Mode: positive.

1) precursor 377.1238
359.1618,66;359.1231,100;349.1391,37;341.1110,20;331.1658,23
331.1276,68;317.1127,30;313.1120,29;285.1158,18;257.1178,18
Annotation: Unassigned. It comes off at 174 s.

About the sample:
Source given for the study: environmental samples
Mass spectrometer: Q Exactive
Study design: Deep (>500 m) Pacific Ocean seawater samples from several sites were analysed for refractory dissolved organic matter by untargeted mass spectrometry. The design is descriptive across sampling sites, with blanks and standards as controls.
Material: deep seawater dissolved organic matter
Setting: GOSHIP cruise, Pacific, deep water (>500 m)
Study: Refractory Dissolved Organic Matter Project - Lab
